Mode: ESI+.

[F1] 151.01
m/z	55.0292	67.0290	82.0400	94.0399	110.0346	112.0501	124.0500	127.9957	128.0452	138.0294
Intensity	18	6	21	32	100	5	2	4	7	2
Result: Small ions: 67.0290 C3H3N2+, 55.0292 C2H3N2+. Retention 7.3 min.

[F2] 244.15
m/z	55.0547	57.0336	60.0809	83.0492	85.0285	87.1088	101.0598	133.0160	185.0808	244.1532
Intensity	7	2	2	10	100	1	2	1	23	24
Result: Small ions: 55.0547 C4H7+. Retention 7.3 min.

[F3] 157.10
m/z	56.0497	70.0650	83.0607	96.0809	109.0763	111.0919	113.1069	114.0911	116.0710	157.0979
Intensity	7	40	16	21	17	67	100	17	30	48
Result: Not annotated. Retention 7.5 min.

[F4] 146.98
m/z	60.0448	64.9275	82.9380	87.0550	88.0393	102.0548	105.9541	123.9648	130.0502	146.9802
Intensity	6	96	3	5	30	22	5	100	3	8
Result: No annotation. Retention 7.4 min.

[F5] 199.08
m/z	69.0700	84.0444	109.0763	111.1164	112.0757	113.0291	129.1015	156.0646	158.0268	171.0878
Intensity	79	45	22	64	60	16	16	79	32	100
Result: Small ions: 111.1164 C8H15+, 69.0700 C5H9+. Retention 7.5 min.

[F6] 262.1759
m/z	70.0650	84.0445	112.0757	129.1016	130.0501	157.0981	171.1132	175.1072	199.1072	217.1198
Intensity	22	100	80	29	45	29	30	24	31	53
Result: Small ions: 171.1132 C8H15N2O2+, 130.0501 C5H8NO3+, 112.0757 C6H10NO+, 84.0445 C4H6NO+, 70.0650 C4H8N+. Often a marker: 84.0445 (glutamate or glutamine fragment), 70.0650 (proline immonium); isomers are possible. Retention 7.4 min.

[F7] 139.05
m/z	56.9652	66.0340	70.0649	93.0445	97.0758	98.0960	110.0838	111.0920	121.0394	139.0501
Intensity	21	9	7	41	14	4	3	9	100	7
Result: Small ions: 93.0445 C5H5N2+, 66.0340 C4H4N+. Retention 7.4 min.

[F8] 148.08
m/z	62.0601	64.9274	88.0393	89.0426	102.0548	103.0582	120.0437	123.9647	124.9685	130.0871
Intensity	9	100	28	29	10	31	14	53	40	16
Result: Ion formula probably C5H11N2O3+. What was isolated is the M+1 isotope of that ion. Retention 7.3 min.

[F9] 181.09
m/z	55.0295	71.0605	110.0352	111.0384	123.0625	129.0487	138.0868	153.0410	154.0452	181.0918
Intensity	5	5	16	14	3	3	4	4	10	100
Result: No confident match or formula. Retention 7.5 min.

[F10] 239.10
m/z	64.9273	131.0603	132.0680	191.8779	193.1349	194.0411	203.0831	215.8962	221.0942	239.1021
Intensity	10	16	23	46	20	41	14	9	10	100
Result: No annotation. Retention 7.5 min.

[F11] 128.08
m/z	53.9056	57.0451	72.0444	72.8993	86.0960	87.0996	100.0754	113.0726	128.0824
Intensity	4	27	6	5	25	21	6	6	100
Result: Small ions: 100.0754 C5H10NO+, 72.0444 C3H6NO+. Retention 7.5 min.

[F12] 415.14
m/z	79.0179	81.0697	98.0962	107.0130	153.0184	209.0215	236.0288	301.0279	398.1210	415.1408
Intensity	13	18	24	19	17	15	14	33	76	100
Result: Small ions: 98.0962 C6H12N+, 81.0697 C6H9+, 79.0179 C5H3O+. Retention 7.3 min.

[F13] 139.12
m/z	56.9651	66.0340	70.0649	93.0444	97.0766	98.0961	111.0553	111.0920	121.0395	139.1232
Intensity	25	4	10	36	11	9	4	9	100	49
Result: Not annotated. Retention 7.4 min.

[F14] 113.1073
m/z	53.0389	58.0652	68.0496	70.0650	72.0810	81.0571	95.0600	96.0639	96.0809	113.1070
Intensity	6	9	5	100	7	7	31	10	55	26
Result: Small ions: 96.0809 C6H10N+, 72.0810 C4H10N+, 70.0650 C4H8N+, 68.0496 C4H6N+, 58.0652 C3H8N+, 53.0389 C4H5+. Often a marker: 70.0650 (proline immonium); isomers are possible. Retention 7.4 min.

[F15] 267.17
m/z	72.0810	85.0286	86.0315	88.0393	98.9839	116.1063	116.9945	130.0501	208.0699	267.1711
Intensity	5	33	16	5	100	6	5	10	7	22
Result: Small ions: 130.0501 C5H8NO3+, 88.0393 C3H6NO2+, 85.0286 C4H5O2+. Retention 7.4 min.

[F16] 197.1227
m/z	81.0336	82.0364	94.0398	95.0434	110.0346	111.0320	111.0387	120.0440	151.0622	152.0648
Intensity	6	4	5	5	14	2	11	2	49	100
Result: No annotation. Retention 7.4 min.

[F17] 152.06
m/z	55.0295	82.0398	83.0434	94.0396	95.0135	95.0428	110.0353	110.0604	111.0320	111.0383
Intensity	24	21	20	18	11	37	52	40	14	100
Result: Small ions: 110.0604 C6H8NO+. Retention 7.4 min.

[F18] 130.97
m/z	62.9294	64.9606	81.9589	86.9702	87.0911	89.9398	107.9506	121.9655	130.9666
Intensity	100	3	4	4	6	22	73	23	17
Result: Likely inorganic or metal-containing ion. (p = 0.80). Retention 7.3 min.

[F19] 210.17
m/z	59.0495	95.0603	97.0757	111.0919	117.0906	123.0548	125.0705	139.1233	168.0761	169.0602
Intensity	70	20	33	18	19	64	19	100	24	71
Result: Small ions: 139.1233 C8H15N2+, 111.0919 C6H11N2+, 97.0757 C5H9N2+, 95.0603 C5H7N2+. Retention 7.4 min.

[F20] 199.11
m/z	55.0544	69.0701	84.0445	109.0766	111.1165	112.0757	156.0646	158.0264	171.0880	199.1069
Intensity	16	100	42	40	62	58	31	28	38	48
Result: Small ions: 111.1165 C8H15+, 109.0766 C6H9N2+, 69.0701 C5H9+, 55.0544 C4H7+. Retention 7.4 min.

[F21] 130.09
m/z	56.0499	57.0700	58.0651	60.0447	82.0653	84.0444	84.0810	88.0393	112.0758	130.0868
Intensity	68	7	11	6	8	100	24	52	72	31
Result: Not annotated. Retention 7.4 min.

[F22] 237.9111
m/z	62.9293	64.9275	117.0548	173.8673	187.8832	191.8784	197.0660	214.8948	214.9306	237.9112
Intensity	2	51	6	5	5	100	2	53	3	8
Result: Likely inorganic or metal-containing ion. (p = 0.80). Retention 7.4 min.

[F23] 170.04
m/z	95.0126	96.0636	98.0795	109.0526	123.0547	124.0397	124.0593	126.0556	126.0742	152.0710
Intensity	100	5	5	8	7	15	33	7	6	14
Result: Small ions: 95.0126 C5H3O2+. Retention 7.3 min.

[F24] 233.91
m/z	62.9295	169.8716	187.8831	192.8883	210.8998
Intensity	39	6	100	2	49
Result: Likely inorganic or metal-containing ion. (p = 0.80). Retention 7.4 min.

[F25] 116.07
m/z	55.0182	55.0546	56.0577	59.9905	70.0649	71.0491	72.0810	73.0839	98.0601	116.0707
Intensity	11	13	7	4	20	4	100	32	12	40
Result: Small ions: 98.0601 C5H8NO+, 72.0810 C4H10N+, 70.0649 C4H8N+, 55.0546 C4H7+, 55.0182 C3H3O+. Often a marker: 70.0649 (proline immonium); isomers are possible. Retention 7.5 min.

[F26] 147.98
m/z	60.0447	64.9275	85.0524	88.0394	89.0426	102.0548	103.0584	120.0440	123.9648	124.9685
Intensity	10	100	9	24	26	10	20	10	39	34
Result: Likely inorganic or metal-containing ion. This scan alone may not settle the call. (p = 0.78). Retention 7.3 min.

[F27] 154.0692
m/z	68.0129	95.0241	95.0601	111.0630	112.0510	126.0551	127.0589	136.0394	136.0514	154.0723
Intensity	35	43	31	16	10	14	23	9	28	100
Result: Tentatively N1-Methyl-2-pyridone-5-carboxamide, Cn1cc(C(N)=O)ccc1=O (C7H8N2O2, [M+H]+). What was isolated is the M+1 isotope of that ion. (p = 0.57). Retention 7.3 min.

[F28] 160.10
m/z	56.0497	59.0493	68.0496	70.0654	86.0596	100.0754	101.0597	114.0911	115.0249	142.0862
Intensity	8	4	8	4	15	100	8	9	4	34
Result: Not annotated. Retention 7.5 min.

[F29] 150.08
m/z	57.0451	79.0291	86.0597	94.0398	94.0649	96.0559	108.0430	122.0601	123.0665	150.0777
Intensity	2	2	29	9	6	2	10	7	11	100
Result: Small ions: 122.0601 C7H8NO+, 94.0649 C6H8N+, 79.0291 C4H3N2+, 57.0451 C2H5N2+. Retention 7.3 min.

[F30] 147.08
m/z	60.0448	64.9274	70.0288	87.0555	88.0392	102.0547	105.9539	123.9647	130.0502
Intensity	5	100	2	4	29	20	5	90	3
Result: No annotation. Retention 7.4 min.

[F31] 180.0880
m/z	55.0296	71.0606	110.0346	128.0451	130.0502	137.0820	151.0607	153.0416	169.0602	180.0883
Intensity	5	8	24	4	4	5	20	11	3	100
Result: Small ions: 137.0820 C6H9N4+, 110.0346 C4H4N3O+, 71.0606 C3H7N2+, 55.0296 C2H3N2+. Retention 7.4 min.

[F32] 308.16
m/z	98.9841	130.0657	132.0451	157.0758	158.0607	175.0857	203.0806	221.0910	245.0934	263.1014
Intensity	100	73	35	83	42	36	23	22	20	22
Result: Small ions: 157.0758 C10H9N2+, 130.0657 C9H8N+. Often a marker: 130.0657 (indole methylene); isomers are possible. Retention 7.3 min.

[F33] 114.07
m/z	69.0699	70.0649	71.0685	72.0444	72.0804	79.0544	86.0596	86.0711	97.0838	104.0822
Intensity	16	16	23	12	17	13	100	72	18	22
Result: No confident match or formula. Retention 7.5 min.

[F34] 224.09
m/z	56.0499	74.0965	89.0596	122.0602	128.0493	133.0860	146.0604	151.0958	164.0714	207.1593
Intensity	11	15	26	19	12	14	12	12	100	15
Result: Small ions: 133.0860 C6H13O3+, 122.0602 C7H8NO+, 89.0596 C4H9O2+, 74.0965 C4H12N+, 56.0499 C3H6N+. Often a marker: 89.0596 (polyethylene glycol unit); isomers are possible. Retention 7.5 min.

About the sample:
Source: Homo sapiens
MS platform: Q Exactive
Clinical group: resistant hypertension patients
Material: urine
Extract: chloroform/methanol/water (1:3:1)
Method: pHILIC, Q Exactive, positive mode MS/MS
Smoking: NonSmoker
Data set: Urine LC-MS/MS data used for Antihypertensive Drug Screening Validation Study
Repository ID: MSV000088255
